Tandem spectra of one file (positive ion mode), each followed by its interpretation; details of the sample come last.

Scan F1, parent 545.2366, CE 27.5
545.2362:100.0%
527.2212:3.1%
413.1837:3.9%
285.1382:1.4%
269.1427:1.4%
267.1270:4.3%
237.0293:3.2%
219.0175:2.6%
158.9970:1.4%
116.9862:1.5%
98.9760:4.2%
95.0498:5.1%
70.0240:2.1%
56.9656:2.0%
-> Low-mass fragments fit 95.0498 C6H7O+.

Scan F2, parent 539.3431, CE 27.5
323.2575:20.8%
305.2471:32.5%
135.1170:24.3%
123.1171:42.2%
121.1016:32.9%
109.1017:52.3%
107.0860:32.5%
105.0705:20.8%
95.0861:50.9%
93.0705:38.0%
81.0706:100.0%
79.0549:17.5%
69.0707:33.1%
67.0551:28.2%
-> Low-mass fragments fit 135.1170 C10H15+, 123.1171 C9H15+, 121.1016 C9H13+, 109.1017 C8H13+, 107.0860 C8H11+, 105.0705 C8H9+, 95.0861 C7H11+, 93.0705 C7H9+, 81.0706 C6H9+, 79.0549 C6H7+.

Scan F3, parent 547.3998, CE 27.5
547.4001:100.0% (C33H55O6+ precursor)
211.1330:30.4% (C12H19O3+)
193.1225:25.3% (C12H17O2+)
105.0704:17.3% (C8H9+)
95.0861:36.1% (C7H11+)
95.0497:17.1% (C6H7O+)
93.0705:23.4% (C7H9+)
91.0549:24.7% (C7H7+)
83.0862:17.8% (C6H11+)
81.0706:53.7% (C6H9+)
81.0342:30.3% (C5H5O+)
79.0550:24.9% (C6H7+)
67.0551:59.1% (C5H7+)
55.0551:16.9% (C4H7+)
-> Best ion formula, uncertain: C33H55O6+.

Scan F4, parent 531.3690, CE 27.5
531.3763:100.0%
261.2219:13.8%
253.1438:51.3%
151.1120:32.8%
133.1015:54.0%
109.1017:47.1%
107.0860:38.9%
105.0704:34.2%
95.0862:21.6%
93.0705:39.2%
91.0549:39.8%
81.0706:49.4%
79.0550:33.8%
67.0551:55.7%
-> Low-mass fragments fit 151.1120 C10H15O+, 133.1015 C10H13+, 109.1017 C8H13+, 107.0860 C8H11+, 105.0704 C8H9+, 95.0862 C7H11+, 93.0705 C7H9+, 91.0549 C7H7+, 81.0706 C6H9+, 79.0550 C6H7+.

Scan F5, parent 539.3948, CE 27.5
521.3848:55.8% (C31H53O6+)
313.2739:100.0% (C19H37O3+)
283.1543:87.1% (C15H23O5+)
163.1120:33.2% (C11H15O+)
145.1013:19.3% (C11H13+)
95.0861:22.2% (C7H11+)
93.0705:27.7% (C7H9+)
81.0706:35.9% (C6H9+)
79.0551:22.2% (C6H7+)
71.0865:28.6% (C5H11+)
67.0551:25.6% (C5H7+)
57.0708:50.8% (C4H9+)
57.0344:19.9% (C3H5O+)
55.0551:23.5% (C4H7+)
-> Best ion formula, uncertain: C31H55O7+.

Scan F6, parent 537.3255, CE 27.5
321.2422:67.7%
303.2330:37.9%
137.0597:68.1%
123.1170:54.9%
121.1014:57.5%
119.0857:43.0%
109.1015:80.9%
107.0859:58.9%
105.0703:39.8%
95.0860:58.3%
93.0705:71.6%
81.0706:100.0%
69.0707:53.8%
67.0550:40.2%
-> Candidate ion formulas, none certain: C30H49O6S+ (95% of fragment height). Low-mass fragments fit 123.1170 C9H15+, 121.1014 C9H13+, 119.0857 C9H11+, 109.1015 C8H13+, 107.0859 C8H11+, 105.0703 C8H9+, 95.0860 C7H11+, 93.0705 C7H9+, 81.0706 C6H9+, 69.0707 C5H9+.

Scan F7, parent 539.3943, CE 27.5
521.3843:73.4% (C31H53O6+)
313.2738:98.4% (C19H37O3+)
283.1540:57.9% (C15H23O5+)
227.1279:100.0% (C12H19O4+)
163.1119:58.4% (C11H15O+)
135.1169:44.2% (C10H15+)
107.0860:25.8% (C8H11+)
95.0861:55.9% (C7H11+)
93.0705:33.5% (C7H9+)
81.0705:34.6% (C6H9+)
79.0549:32.5% (C6H7+)
71.0864:32.8% (C5H11+)
67.0551:38.2% (C5H7+)
57.0708:45.1% (C4H9+)
-> Best ion formula, uncertain: C31H55O7+.

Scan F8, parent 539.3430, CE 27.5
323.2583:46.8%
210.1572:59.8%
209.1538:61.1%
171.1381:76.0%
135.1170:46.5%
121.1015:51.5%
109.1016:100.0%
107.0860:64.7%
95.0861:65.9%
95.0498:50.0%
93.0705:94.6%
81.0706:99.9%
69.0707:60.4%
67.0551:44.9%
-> Low-mass fragments fit 171.1381 C10H19O2+, 135.1170 C10H15+, 121.1015 C9H13+, 109.1016 C8H13+, 107.0860 C8H11+, 95.0861 C7H11+, 95.0498 C6H7O+, 93.0705 C7H9+, 81.0706 C6H9+.

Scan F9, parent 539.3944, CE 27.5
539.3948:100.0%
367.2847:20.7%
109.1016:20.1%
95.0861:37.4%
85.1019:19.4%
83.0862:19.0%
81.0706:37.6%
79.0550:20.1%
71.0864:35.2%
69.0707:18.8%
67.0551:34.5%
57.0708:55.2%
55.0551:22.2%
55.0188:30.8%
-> Low-mass fragments fit 109.1016 C8H13+, 95.0861 C7H11+, 85.1019 C6H13+, 83.0862 C6H11+, 81.0706 C6H9+, 79.0550 C6H7+.

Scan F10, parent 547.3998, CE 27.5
547.4003:100.0% (C33H55O6+ precursor)
211.1329:27.3% (C12H19O3+)
193.1226:23.9% (C12H17O2+)
105.0704:16.2% (C8H9+)
95.0862:32.8% (C7H11+)
95.0497:16.9% (C6H7O+)
93.0705:22.8% (C7H9+)
91.0549:22.8% (C7H7+)
83.0862:15.9% (C6H11+)
81.0706:51.1% (C6H9+)
81.0342:29.3% (C5H5O+)
79.0550:23.6% (C6H7+)
67.0551:50.6% (C5H7+)
55.0551:16.6% (C4H7+)
-> Best ion formula, uncertain: C33H55O6+.

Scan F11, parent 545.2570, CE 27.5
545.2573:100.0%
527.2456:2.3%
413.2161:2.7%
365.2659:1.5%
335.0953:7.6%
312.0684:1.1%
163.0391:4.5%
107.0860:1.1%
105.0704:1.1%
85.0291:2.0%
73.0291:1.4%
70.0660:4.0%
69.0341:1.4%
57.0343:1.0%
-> Mass differences fit C5H8O4 to 413.2161. Low-mass fragments fit 107.0860 C8H11+, 105.0704 C8H9+, 85.0291 C4H5O2+, 73.0291 C3H5O2+, 69.0341 C4H5O+.

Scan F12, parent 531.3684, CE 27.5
531.3683:100.0% (C32H51O6+ precursor)
211.1329:32.4% (C12H19O3+)
193.1225:25.4% (C12H17O2+)
119.0857:18.6% (C9H11+)
107.0859:25.8% (C8H11+)
105.0704:27.3% (C8H9+)
95.0862:28.7% (C7H11+)
95.0497:18.1% (C6H7O+)
93.0705:40.8% (C7H9+)
91.0548:35.8% (C7H7+)
81.0706:41.0% (C6H9+)
81.0342:32.5% (C5H5O+)
79.0549:42.8% (C6H7+)
67.0551:48.9% (C5H7+)
-> Ion C32H51O6+, likely [M+H]+ of C32H50O6; structure open.

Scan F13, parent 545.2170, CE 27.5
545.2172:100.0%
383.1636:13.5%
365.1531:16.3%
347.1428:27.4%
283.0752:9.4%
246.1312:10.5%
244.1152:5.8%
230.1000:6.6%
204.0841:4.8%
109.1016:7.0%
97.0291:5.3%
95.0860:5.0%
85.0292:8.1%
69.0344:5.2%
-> Candidate ion formulas, none certain: C24H37N2O10S+ (92% of fragment height). Mass differences fit C6H10O5 to 383.1636, C6H12O6 to 365.1531. Low-mass fragments fit 109.1016 C8H13+, 97.0291 C5H5O2+, 95.0860 C7H11+, 85.0292 C4H5O2+.

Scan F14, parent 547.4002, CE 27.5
547.4000:63.8% (C33H55O6+ precursor)
529.3892:80.1% (C33H53O5+)
269.1743:29.5% (C15H25O4+)
149.1326:29.6% (C11H17+)
109.1016:34.2% (C8H13+)
107.0860:33.9% (C8H11+)
105.0704:34.0% (C8H9+)
95.0862:63.7% (C7H11+)
93.0705:68.0% (C7H9+)
91.0549:38.3% (C7H7+)
81.0706:100.0% (C6H9+)
79.0550:59.3% (C6H7+)
69.0708:29.1% (C5H9+)
67.0551:93.8% (C5H7+)
-> Best ion formula, uncertain: C33H55O6+.

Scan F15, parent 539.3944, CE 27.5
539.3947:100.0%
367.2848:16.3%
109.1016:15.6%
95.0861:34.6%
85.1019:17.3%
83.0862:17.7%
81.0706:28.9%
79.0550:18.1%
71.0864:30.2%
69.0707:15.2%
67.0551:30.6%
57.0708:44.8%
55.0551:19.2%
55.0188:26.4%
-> Low-mass fragments fit 109.1016 C8H13+, 95.0861 C7H11+, 85.1019 C6H13+, 83.0862 C6H11+, 81.0706 C6H9+, 79.0550 C6H7+.

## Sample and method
Species named by the depositors: Camellia sinensis
Instrument: Q Exactive
Title: Reference metabolome of Camellia sinensis, several tissues, redundant spectra removed
